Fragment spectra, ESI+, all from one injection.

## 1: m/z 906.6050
188.0940 7
220.0381 8
283.0189 14
304.0773 11
602.5128 4
603.5342 100 C39H71O4+
604.5425 38 C35H75NO4P+
605.5387 10
ID: [M+H]+ of C47H88NO13P; a weak lead is CCCCCC=CCC=CCCCCCCCC(=O)OC(COC(=O)CCCCCCCCCCCCCCCCC)COP(=O)(O)OCCNCC1(O)OCC(O)C(O)C1O or something close to it. Likely class: Glycerophospholipids. Retention 529 s.
Ranked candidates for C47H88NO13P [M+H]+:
  CCCCCC=CCC=CCCCCCCCC(=O)OC(COC(=O)CCCCCCCCCCCCCCCCC)COP(=O)(O)OCCNCC1(O)OCC(O)C(O)C1O, p=0.18
  not listed, p=0.82

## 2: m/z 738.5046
81.0698 6 C6H9+
109.1010 5 C8H13+
120.9658 18
123.1177 5 C9H15+
135.1172 5 C10H15+
164.0084 54 C2H8NNaO4P+
184.0741 23
239.2352 4
263.2398 6
304.2650 11
306.2787 14 C20H36NO+
308.2966 4
337.2769 4
439.2188 7
575.5004 28 C35H68NaO4+
576.5049 10
597.4868 31
598.4906 18
599.5036 22
600.5110 6
601.5173 100 C37H70NaO4+
602.5232 23
695.4672 21
696.4677 10
738.5016 34 C39H74NNaO8P+ precursor
ID: Ion formula probably C39H74NNaO8P+. Likely class: Glycerophospholipids. Retention 537 s.

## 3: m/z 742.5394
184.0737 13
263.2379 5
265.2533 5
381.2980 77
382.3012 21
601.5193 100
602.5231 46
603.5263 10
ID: Ion formula C41H77NO8P+; adduct and structure open. Retention 550 s.

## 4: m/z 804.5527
86.0970 10 C5H12N+
146.9822 93 C2H5NaO4P+
184.0739 36
465.2395 6
599.5048 26 C39H67O4+
600.5065 11
621.4875 92
622.4893 43
623.4921 8
745.4783 65 C41H71NaO8P+ loss of C3H9N
746.4824 27
747.4858 9
804.5530 100 C44H80NNaO8P+ precursor
ID: A weak lead: PC 36:4, C44H80NO8P, [M+Na]+. Retention 565 s.

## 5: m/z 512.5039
184.0736 8
228.2310 9
256.2643 100 C16H34NO+
257.2664 20
258.2746 7
274.2727 9
283.2636 91 C18H35O2+
284.2683 19
512.5042 96 C32H66NO3+ precursor
ID: Ion formula C32H66NO3+; adduct and structure open. A better scan would help confirm this. Retention 566 s.

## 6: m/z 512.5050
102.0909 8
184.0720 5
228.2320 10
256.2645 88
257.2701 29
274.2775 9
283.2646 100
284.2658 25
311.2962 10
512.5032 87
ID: Ion formula C32H66NO3+; adduct and structure open. Retention 568 s.

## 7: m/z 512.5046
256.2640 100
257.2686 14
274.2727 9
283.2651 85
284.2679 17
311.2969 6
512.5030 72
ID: Ion formula C32H66NO3+; adduct and structure open. A better scan would help confirm this. Retention 580 s.

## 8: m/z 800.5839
146.9816 16
184.0733 100 C5H15NO4P+
185.0761 6
599.5078 5
621.4852 19 C34H70O7P+
745.4774 12
746.4863 5
782.5672 6
ID: A weak lead: PC 36:3;O, C44H82NO9P, [M+H]+. Retention 582 s.

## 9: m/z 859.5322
184.0721 6
263.2366 6 C18H31O+
283.0204 8
337.2749 9 C21H37O3+
599.5043 100 C39H67O4+
600.5059 48
601.5129 12
804.5542 6
ID: A weak lead: PI 36:4, C45H79O13P, [M+H]+. Retention 587 s.

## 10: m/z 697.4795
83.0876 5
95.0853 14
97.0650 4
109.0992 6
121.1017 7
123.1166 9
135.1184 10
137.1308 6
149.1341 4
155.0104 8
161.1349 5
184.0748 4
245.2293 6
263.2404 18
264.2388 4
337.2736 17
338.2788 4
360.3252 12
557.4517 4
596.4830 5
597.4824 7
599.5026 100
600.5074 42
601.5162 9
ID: Mass differences fit H3PO4 to 599.5026. Fragments with one fitting formula: 123.1166 C9H15+, 121.1017 C9H13+, 95.0853 C7H11+. Retention 587 s.

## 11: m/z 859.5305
95.0865 4 C7H11+
184.0724 7
245.2236 5
263.2382 9 C18H31O+
283.0170 7
337.2727 6
599.5025 100 C39H67O4+
600.5063 42
601.5125 13
804.5640 4
856.5110 5
ID: A weak lead: PI 36:4, C45H79O13P, [M+H]+. Retention 589 s.

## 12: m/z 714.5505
233.2262 4 C17H29+
250.2526 10 C17H32N+
262.2528 100 C18H32N+
263.2561 21
272.2581 4 C16H34NO2+
280.2636 13 C18H34NO+
504.4769 4 C33H62NO2+
516.4771 18 C34H62NO2+
517.4807 7
518.4902 5
534.4877 13 C34H64NO3+
535.4895 6
575.5020 4
696.5386 5
ID: A weak lead: HexCer 34:2;O3, C40H75NO9, [M+H]+. Retention 596 s.

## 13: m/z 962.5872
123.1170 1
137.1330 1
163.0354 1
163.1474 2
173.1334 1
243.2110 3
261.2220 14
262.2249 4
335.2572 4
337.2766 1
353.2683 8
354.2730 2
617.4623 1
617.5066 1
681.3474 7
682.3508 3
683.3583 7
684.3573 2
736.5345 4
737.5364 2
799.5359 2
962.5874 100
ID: Fragments with one fitting formula: 137.1330 C10H17+, 123.1170 C9H15+. Retention 597 s.

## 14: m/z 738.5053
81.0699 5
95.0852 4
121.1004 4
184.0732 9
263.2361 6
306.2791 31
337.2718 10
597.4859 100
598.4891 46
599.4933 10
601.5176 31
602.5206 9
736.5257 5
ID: Ion formula C41H73NO8P+; adduct and structure open. Retention 602 s.

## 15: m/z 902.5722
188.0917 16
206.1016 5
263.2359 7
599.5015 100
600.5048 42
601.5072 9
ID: Likely formula C47H84NO13P ([M+H]+, ion C47H85NO13P+). Retention 605 s.

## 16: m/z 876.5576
188.0923 11 C8H14NO4+
206.1017 4 C8H16NO5+
220.0402 5
275.0798 4
283.0190 8 C6H13NaO9P+
304.0802 5
573.4857 100 C35H66NaO4+
574.4882 45
575.4901 9
577.5203 5 C37H69O4+
ID: Ion formula probably C43H84NNaO13P+. This ion alone may not settle the call. Retention 605 s.

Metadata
Source given for the study: food metagenome
Mass spectrometer: maXis
Preparation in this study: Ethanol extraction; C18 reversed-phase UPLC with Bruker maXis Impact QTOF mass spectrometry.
Run details: material: food; method: C18 RP-UPLC, Bruker maXis Impact QTOF; extract: ethanol
Study: ONR - Human Diet - QTOF
Repository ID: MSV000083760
